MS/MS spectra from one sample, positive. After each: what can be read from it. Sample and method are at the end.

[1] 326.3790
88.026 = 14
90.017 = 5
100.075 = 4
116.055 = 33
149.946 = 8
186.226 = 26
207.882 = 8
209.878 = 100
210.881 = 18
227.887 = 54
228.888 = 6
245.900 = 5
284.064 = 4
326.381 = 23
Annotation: Ion formula probably C22H48N+. The call may need more than this one scan. Some main peaks are unassigned, so the spectrum may be mixed. Observed at 2.6 min.

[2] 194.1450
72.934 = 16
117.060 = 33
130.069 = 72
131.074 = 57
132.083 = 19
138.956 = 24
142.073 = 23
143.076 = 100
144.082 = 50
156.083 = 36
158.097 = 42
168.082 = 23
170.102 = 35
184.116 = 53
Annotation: Unassigned. Observed at 3.1 min.

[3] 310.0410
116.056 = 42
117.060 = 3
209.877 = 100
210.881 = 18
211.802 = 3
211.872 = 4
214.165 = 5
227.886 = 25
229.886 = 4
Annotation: Likely inorganic or metal-containing ion. Confidence 0.80. Observed at 3.7 min.

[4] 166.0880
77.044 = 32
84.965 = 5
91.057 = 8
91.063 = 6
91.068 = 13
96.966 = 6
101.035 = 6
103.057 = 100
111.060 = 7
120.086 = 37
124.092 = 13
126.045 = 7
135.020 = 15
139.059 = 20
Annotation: The ion is C9H12NO2+. Some main peaks are unassigned, so the spectrum may be mixed. Observed at 3.4 min.

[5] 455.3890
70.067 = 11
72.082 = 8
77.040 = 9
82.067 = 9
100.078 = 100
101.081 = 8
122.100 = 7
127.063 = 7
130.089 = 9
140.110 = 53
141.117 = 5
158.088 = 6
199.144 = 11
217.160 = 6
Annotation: By mass alone: 77.040 C6H5+, 72.082 C4H10N+. Observed at 1.7 min.

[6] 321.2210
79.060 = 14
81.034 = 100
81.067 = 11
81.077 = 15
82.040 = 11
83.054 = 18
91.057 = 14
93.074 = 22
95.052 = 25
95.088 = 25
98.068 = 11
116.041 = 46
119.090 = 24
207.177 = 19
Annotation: By mass alone: 82.040 C3H4N3+, 81.034 C5H5O+. Observed at 2.7 min.

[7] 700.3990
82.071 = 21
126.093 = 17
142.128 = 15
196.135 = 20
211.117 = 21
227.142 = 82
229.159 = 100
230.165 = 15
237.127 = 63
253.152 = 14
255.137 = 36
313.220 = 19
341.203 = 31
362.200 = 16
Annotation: By mass alone: 126.093 C7H12NO+. Observed at 2.3 min.

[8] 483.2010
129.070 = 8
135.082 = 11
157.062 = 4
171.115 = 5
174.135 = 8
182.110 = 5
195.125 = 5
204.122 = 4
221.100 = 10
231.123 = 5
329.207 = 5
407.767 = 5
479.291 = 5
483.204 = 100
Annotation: By mass alone: 157.062 C6H9N2O3+, 129.070 C10H9+. Observed at 2.5 min.

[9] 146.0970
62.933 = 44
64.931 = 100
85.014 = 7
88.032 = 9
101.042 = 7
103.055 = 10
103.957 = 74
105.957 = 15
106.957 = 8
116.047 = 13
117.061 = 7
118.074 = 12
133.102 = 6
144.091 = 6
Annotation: By mass alone: 103.055 C8H7+. Observed at 5.9 min.

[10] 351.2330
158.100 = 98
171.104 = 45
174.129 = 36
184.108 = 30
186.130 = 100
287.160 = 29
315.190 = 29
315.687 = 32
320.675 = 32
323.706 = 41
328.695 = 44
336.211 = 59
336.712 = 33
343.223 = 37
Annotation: By mass alone: 174.129 C12H16N+. Observed at 2.0 min.

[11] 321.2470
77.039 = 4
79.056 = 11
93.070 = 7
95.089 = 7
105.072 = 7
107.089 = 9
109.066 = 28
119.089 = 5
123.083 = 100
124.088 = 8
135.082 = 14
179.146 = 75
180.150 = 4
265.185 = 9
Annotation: By mass alone: 93.070 C7H9+. Observed at 8.1 min.

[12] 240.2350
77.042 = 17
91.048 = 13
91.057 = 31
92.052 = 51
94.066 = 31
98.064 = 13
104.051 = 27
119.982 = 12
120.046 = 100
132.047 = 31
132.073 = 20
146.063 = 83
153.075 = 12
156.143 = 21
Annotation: Unassigned. Observed at 1.6 min.

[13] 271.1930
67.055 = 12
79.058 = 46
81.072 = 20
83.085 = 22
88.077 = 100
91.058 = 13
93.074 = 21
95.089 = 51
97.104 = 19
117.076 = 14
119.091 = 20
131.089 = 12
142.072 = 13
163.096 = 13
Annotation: Ion formula probably C15H27O4+. Some main peaks are unassigned, so the spectrum may be mixed. Observed at 6.4 min.

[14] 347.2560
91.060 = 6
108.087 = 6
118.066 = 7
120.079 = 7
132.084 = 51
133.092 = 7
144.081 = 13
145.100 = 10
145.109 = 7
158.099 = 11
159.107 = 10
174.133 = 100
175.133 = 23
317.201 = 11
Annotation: Possibly a dimer of the ion at 174.133. By mass alone: 145.109 C5H13N4O+, 144.081 C10H10N+, 118.066 C8H8N+. Observed at 4.0 min.

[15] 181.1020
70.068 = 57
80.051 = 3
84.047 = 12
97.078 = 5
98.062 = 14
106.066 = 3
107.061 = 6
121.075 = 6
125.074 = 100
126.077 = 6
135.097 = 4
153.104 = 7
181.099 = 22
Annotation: No annotation. Observed at 1.0 min.

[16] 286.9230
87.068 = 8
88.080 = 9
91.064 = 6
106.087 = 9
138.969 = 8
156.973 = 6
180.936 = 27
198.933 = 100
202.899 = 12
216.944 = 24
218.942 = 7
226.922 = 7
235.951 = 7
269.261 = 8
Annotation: Likely inorganic or metal-containing ion. Confidence 0.65. Observed at 0.0 min.

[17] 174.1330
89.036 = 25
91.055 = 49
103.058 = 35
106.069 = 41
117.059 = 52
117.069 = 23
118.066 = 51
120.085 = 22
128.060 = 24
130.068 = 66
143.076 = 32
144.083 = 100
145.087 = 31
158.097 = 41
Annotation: Neutral losses: C5H8 to 106.069. Observed at 1.5 min.

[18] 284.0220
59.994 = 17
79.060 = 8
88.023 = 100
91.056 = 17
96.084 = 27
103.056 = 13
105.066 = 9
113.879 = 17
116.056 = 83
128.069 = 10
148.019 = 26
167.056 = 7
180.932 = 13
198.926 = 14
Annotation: Not annotated. Observed at 2.2 min.

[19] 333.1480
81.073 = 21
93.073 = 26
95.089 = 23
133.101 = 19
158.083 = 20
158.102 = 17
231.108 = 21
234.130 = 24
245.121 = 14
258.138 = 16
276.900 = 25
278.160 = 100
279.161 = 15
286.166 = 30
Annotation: By mass alone: 158.083 C7H12NO3+. Observed at 7.9 min.

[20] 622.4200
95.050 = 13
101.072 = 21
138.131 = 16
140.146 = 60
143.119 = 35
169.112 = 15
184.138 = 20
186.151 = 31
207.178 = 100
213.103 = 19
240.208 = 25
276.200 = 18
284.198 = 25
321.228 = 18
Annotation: By mass alone: 143.119 C7H15N2O+, 101.072 C4H9N2O+, 95.050 C6H7O+. Observed at 4.9 min.

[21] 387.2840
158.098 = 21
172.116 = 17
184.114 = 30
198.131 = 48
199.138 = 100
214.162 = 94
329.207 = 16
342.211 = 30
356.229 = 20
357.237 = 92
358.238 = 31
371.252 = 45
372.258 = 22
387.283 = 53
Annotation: By mass alone: 158.098 C11H12N+. Observed at 11.1 min.

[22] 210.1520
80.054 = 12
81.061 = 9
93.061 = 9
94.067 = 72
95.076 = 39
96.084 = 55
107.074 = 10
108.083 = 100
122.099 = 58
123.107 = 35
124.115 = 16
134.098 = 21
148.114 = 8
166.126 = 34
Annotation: By mass alone: 134.098 C9H12N+. Observed at 2.2 min.

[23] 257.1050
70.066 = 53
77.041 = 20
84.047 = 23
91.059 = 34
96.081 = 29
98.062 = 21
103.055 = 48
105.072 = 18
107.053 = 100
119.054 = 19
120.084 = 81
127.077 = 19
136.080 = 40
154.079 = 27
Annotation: Neutral losses: C6H12O6 to 77.041. By mass alone: 127.077 C7H11O2+, 103.055 C8H7+, 96.081 C6H10N+, 70.066 C4H8N+. Observed at 0.8 min.

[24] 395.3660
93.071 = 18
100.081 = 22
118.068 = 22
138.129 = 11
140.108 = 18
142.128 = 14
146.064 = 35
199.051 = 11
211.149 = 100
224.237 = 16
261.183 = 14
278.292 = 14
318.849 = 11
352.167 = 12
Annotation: By mass alone: 140.108 C8H14NO+, 138.129 C9H16N+, 93.071 C7H9+. Observed at 1.4 min.

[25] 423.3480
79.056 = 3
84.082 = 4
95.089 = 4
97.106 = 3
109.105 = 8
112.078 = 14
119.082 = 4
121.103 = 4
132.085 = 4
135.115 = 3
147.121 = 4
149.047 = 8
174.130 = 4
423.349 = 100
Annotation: By mass alone: 149.047 C6H5N4O+, 119.082 C4H11N2O2+. Observed at 12.3 min.

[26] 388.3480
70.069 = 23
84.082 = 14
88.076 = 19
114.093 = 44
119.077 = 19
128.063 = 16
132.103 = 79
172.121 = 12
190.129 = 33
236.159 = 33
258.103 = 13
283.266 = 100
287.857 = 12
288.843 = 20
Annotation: By mass alone: 132.103 C6H14NO2+, 114.093 C6H12NO+, 88.076 C4H10NO+, 84.082 C5H10N+. Observed at 1.7 min.

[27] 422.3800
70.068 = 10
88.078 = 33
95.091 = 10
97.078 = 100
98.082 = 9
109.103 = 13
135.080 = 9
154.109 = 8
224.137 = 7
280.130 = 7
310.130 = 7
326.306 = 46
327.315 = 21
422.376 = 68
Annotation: Unassigned. Observed at 1.5 min.

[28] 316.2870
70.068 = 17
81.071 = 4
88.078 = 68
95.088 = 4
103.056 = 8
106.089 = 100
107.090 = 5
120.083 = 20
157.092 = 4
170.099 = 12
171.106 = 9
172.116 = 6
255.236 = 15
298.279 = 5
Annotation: The ion is C18H38NO3+. This scan alone may not settle the call. Some main peaks are unassigned, so the spectrum may be mixed. Observed at 5.2 min.

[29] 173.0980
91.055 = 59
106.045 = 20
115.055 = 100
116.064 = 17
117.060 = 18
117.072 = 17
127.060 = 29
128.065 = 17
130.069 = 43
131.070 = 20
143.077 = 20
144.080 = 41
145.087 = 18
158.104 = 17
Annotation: By mass alone: 115.055 C9H7+, 91.055 C7H7+. Observed at 2.4 min.

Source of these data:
Organism: Bacillus velezensis and Burkholderia glumae
Instrument: Xevo G2 Q-Tof
Preparation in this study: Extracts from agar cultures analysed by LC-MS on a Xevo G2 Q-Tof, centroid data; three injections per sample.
Setting: co-culture zone, pathogen side
Treatment: co-culture with B. glumae
Study: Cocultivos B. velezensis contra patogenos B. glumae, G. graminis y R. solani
